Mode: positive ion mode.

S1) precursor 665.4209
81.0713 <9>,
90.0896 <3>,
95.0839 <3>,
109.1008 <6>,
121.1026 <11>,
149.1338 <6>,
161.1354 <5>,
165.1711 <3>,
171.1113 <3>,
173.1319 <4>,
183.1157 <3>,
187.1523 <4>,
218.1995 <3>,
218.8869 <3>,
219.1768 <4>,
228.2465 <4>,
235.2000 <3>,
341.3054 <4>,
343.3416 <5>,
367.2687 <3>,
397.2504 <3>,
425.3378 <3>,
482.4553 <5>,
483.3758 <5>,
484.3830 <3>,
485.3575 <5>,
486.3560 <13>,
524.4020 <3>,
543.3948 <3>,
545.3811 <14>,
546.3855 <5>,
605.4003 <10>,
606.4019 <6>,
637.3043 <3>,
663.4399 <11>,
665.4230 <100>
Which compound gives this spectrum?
Mass differences fit C2H4O2 to 605.4003, C2H8NO4P to 524.4020, C6H12O6 to 485.3575. By mass alone: 149.1338 C11H17+, 121.1026 C9H13+, 109.1008 C8H13+. Formula: undetermined. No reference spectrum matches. It comes off at 6.2 min.

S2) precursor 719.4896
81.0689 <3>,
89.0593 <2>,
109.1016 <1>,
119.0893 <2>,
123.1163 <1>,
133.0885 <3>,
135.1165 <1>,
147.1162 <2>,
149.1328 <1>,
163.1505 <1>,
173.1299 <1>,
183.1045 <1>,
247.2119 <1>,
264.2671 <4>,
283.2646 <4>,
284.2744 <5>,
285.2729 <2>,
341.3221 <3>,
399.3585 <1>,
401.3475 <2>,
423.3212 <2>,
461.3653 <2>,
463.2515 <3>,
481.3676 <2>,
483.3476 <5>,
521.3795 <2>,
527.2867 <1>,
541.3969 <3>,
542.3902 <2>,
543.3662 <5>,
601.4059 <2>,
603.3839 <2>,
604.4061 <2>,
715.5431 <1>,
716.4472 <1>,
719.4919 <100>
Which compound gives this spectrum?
By mass alone: 149.1328 C11H17+, 135.1165 C10H15+, 109.1016 C8H13+, 89.0593 C4H9O2+. Possible markers: 89.0593 (polyethylene glycol unit). Formula: undetermined. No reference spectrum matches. It comes off at 5.7 min.

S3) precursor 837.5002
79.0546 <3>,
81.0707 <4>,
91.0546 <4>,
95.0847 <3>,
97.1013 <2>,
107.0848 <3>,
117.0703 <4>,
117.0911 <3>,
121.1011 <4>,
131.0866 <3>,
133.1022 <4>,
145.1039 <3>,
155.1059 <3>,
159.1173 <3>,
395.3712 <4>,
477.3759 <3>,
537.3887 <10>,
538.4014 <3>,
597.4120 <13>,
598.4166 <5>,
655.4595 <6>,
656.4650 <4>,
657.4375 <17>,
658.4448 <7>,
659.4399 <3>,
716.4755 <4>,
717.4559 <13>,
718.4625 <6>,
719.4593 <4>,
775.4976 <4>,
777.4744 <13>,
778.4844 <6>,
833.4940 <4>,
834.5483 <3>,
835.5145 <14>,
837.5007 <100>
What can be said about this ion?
Mass differences fit C6H12O6 to 657.4375. By mass alone: 159.1173 C12H15+, 133.1022 C10H13+, 131.0866 C10H11+, 121.1011 C9H13+, 117.0703 C9H9+, 97.1013 C7H13+, 91.0546 C7H7+, 81.0707 C6H9+, 79.0546 C6H7+. Possible markers: 91.0546 (benzyl or tropylium). Formula: undetermined. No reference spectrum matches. It comes off at 6.1 min.

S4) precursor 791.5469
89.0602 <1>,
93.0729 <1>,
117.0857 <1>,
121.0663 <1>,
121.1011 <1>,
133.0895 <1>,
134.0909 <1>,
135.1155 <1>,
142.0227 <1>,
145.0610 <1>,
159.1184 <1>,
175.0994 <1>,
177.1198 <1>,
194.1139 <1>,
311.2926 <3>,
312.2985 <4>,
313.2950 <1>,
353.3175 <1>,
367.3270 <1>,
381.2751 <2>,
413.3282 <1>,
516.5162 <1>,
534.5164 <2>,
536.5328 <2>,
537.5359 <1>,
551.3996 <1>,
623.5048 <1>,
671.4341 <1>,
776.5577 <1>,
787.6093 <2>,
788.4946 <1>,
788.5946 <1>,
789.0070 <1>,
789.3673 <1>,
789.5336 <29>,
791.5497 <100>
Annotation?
Ion formula probably C40H80NaO13+. This ion alone may not settle the call. It comes off at 6.3 min.

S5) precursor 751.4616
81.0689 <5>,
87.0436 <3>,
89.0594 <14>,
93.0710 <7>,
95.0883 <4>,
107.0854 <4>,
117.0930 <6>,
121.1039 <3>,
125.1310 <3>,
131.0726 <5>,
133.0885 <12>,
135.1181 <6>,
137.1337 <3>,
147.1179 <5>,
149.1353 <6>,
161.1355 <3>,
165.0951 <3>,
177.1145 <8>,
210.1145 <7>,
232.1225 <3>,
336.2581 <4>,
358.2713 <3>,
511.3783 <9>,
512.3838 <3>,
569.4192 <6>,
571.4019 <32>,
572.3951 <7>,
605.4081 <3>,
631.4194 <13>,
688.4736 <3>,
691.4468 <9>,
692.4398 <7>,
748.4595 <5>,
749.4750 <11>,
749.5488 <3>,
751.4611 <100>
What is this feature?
By mass alone: 147.1179 C11H15+, 137.1337 C10H17+, 135.1181 C10H15+, 107.0854 C8H11+, 93.0710 C7H9+, 89.0594 C4H9O2+, 87.0436 C4H7O2+. Possible markers: 89.0594 (polyethylene glycol unit). Formula: undetermined. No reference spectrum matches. It comes off at 6.0 min.

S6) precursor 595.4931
81.0707 <29> [C6H9+],
83.0863 <5> [C6H11+],
95.0859 <37> [C7H11+],
97.1018 <13> [C7H13+],
99.0808 <7> [C6H11O+],
107.0864 <11> [C8H11+],
109.1021 <18> [C8H13+],
111.1155 <8>,
117.0930 <15>,
119.0830 <12>,
121.1003 <12>,
123.1177 <15> [C9H15+],
124.1250 <7>,
135.1180 <10> [C10H15+],
136.1235 <8>,
137.0973 <6> [C9H13O+],
137.1349 <11>,
147.1164 <9> [C11H15+],
175.1305 <5>,
179.1447 <10> [C12H19O+],
197.1578 <6>,
243.2140 <8>,
245.2284 <6> [C18H29+],
261.2214 <14> [C18H29O+],
279.2324 <100> [C18H31O2+],
280.2378 <23>,
281.2480 <28> [C18H33O2+],
282.2532 <5>,
297.2422 <26> [C18H33O3+],
432.1916 <5>,
505.2234 <11>,
533.2570 <5>,
534.2486 <6>,
592.4253 <5>,
593.2734 <77>,
593.4066 <6>
What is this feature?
Ion formula probably C36H67O6+. This spectrum alone may not be enough to confirm it. Estimated probability 0.57. It comes off at 6.3 min.

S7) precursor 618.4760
79.0531 <3>,
81.0707 <13> [C6H9+],
85.1013 <3>,
93.0712 <3>,
95.0855 <16> [C7H11+],
97.1023 <6> [C7H13+],
105.9985 <3>,
109.1020 <9> [C8H13+],
123.1176 <7> [C9H15+],
124.0072 <29> [C2H6NO3S+],
137.1349 <4>,
149.1334 <5> [C11H17+],
163.1473 <4>,
177.1651 <3>,
225.2193 <3>,
252.2702 <20> [C17H34N+],
253.2757 <4>,
267.2306 <16>,
268.2655 <3>,
284.2614 <15>,
285.2685 <4>,
315.3076 <10>,
316.3109 <8>,
334.2418 <96> [C17H36NO3S+],
335.2476 <13>,
348.2497 <3>,
352.2524 <59> [C17H38NO4S+],
353.2552 <7>,
366.2689 <8> [C18H40NO4S+],
584.4801 <6>,
585.4781 <3>,
600.4660 <100> [C34H66NO5S+ (loss of H2O)],
601.4704 <26>,
602.4790 <28>,
603.4813 <3>,
618.4742 <39> [C34H68NO6S+ precursor]
What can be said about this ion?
Likely CCCCCCCCC=CCCCCC(O)C(=O)NC(CS(=O)(=O)O)C(O)CCCCCCCCCCCCCCC or a close isomer (C34H67NO6S, [M+H]+). Estimated probability 0.71. It comes off at 5.8 min.

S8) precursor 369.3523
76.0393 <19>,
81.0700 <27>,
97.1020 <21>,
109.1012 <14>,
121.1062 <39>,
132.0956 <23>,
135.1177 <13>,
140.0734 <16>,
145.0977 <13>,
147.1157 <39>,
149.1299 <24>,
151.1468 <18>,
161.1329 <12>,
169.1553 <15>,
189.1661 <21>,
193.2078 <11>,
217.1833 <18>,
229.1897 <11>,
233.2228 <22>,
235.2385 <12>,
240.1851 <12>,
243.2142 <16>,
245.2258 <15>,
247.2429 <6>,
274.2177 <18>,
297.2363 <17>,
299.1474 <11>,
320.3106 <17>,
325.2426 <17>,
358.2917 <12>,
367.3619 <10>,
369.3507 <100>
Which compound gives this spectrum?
Ion formula probably C27H45+. Much of the strong signal is not assigned to this ion. It comes off at 6.2 min.

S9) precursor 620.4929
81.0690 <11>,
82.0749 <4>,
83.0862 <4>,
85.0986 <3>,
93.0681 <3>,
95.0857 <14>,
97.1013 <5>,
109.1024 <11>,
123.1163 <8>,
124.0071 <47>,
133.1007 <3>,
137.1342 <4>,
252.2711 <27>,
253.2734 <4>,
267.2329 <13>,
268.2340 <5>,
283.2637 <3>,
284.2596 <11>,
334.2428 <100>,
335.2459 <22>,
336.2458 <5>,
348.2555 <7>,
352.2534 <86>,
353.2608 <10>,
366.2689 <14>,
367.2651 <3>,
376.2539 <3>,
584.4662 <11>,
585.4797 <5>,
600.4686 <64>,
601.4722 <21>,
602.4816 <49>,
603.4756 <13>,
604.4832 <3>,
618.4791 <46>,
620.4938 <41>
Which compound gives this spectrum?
Mass differences fit H2O to 602.4816. Formula candidates: C34H70NO6S+ (79% of fragment height). The first would be C34H69NO6S as [M+H]+. Under C34H70NO6S+: assigned ions: 602.4816 C34H68NO5S+, 366.2689 C18H40NO4S+, 352.2534 C17H38NO4S+, 334.2428 C17H36NO3S+, 284.2596 C17H34NO2+, 267.2329 C17H31O2+, 124.0071 C2H6NO3S+, 123.1163 C9H15+, 109.1024 C8H13+, 97.1013 C7H13+, 95.0857 C7H11+. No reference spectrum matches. It comes off at 5.8 min.

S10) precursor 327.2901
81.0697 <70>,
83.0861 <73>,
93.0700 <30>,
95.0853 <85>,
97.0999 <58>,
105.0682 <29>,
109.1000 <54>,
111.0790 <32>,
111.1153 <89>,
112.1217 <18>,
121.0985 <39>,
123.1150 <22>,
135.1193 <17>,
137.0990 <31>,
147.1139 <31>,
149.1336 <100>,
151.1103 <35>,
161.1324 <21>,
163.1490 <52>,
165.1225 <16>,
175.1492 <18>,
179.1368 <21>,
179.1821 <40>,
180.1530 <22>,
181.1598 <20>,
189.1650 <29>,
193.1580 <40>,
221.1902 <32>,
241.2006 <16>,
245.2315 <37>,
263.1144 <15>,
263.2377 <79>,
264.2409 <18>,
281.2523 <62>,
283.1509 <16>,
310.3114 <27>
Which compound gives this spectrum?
A weak lead: FA 18:1;O ethyl ester, C20H38O3, [M+H]+. It comes off at 5.9 min.

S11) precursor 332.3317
91.0537 <25> [C7H7+],
92.0569 <2>,
95.0848 <1> [C7H11+],
112.1127 <1>,
134.9912 <1>,
164.1574 <1>,
179.9162 <1>,
183.1052 <1>,
185.0399 <1>,
188.1618 <1>,
197.7938 <1>,
240.2709 <10> [C16H34N+ (loss of C7H8)],
241.2692 <3>,
250.1377 <1>,
287.2023 <1>,
308.9012 <1>,
330.3382 <1>,
332.3315 <100> [C23H42N+ precursor]
Which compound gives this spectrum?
Likely Benzyl-dimethyl-tetradecylammonium, CCCCCCCCCCCCCC[N+](C)(C)Cc1ccccc1 or a close isomer (C23H42N, [M]+). A better scan would help confirm this. Estimated probability 0.74. It comes off at 6.1 min.
Structure candidates, most likely first: Benzyl-dimethyl-tetradecylammonium, CCCCCCCCCCCCCC[N+](C)(C)Cc1ccccc1 as [M]+ 27%; Piptamine(antibiotic), CCCCCCCCCCCCCCCN(C)Cc1ccccc1 as [M+H]+ 3%; other 70%

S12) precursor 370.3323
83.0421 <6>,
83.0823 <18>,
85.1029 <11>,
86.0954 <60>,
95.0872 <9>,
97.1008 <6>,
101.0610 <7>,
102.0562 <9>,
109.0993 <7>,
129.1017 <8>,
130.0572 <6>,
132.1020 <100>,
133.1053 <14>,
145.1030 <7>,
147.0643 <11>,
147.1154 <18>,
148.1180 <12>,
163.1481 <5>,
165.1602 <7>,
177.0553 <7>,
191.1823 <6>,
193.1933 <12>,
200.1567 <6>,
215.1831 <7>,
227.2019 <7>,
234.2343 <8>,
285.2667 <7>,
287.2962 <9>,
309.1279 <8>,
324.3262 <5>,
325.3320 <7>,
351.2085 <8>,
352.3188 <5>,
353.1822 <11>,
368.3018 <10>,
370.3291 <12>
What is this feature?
The ion is C22H44NO3+. It comes off at 6.2 min.

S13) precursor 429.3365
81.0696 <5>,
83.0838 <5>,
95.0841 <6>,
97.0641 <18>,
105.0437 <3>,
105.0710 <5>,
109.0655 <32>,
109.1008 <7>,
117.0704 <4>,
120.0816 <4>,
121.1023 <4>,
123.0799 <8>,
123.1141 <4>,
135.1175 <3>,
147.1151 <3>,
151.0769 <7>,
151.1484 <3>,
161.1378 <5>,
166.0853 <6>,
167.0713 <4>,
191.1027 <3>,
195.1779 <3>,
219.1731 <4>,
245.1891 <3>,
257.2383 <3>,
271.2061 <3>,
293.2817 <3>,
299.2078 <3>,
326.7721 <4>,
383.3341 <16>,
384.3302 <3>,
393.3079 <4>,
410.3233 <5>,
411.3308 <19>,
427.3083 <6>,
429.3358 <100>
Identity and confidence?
By mass alone: 151.1484 C11H19+, 151.0769 C9H11O2+, 135.1175 C10H15+, 121.1023 C9H13+, 120.0816 C8H10N+, 117.0704 C9H9+, 109.1008 C8H13+, 109.0655 C7H9O+, 105.0710 C8H9+, 81.0696 C6H9+. Formula: undetermined. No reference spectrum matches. It comes off at 5.9 min.

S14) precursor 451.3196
77.0634 <4>,
81.0682 <4>,
83.0855 <11> [C6H11+],
93.0682 <7>,
95.0861 <5> [C7H11+],
97.1022 <4>,
98.9836 <55>,
109.1010 <4> [C8H13+],
111.1155 <12>,
115.0511 <4>,
124.0836 <4>,
127.0142 <8>,
135.1176 <5> [C10H15+],
139.1548 <6>,
149.0956 <5> [C10H13O+],
149.1289 <4>,
151.0764 <16> [C9H11O2+],
155.0105 <48>,
175.1440 <6>,
177.0914 <4> [C11H13O2+],
177.1747 <6>,
183.0426 <100> [C10H8NaO2+],
189.1633 <4> [C14H21+],
189.9122 <4>,
201.0474 <5>,
218.1301 <4>,
225.1873 <4>,
229.1175 <4>,
237.1442 <4>,
287.2819 <4>,
298.3130 <4>,
325.2784 <6>,
391.2704 <5>,
409.0774 <4>,
413.3411 <4>,
449.2735 <4>
Best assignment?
C28H44NaO3+; most likely C28H44O3 as [M+Na]+. No structure assigned. This ion alone may not settle the call. Estimated probability 0.79. It comes off at 5.9 min.

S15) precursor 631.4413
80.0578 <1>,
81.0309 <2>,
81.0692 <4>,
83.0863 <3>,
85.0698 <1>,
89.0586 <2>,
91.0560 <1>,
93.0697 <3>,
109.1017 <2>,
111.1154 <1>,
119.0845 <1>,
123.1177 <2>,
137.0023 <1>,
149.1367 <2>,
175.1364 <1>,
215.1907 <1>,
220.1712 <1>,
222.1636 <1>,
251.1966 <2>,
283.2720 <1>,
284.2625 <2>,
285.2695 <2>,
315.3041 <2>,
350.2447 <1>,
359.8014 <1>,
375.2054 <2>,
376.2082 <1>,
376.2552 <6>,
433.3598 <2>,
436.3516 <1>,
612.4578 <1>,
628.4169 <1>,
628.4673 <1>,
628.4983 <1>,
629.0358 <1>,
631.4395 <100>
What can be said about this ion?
Ion formula probably C32H64NaO10+. This ion alone may not settle the call. It comes off at 5.8 min.

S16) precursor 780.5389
81.0710 <9> [C6H9+],
83.0846 <4>,
89.0577 <6>,
93.0699 <6> [C7H9+],
97.1022 <6> [C7H13+],
121.0993 <7>,
131.0712 <4> [C6H11O3+],
131.0845 <6>,
133.0882 <6>,
135.1167 <6> [C10H15+],
145.0598 <4>,
256.2644 <4>,
262.2531 <11> [C18H32N+],
264.2695 <100> [C18H34N+],
265.2715 <23>,
280.2664 <15>,
281.2660 <7>,
339.3083 <4>,
481.3313 <6> [C24H50O7P+],
500.4832 <5> [C34H62NO+],
501.4874 <4>,
502.4974 <31> [C34H64NO+],
503.5022 <12>,
520.5081 <96> [C34H66NO2+],
521.5134 <34>,
522.5167 <6>,
539.3672 <5>,
541.3547 <6> [C26H54O9P+],
599.3845 <5>,
609.4881 <5> [C33H70O7P+],
659.4114 <5>,
661.3973 <4>,
762.5215 <23>,
763.5380 <8>,
777.5026 <28>,
778.5075 <13>
Identity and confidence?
Likely the lipid PI-Cer 34:1;O2 (C40H78NO11P, [M+H]+). Estimated probability 0.75. It comes off at 5.7 min.

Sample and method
Organism or sample type: Homo sapiens
MS platform: maXis
Run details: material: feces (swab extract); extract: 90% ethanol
Project: AMG 500 09202016
Accession: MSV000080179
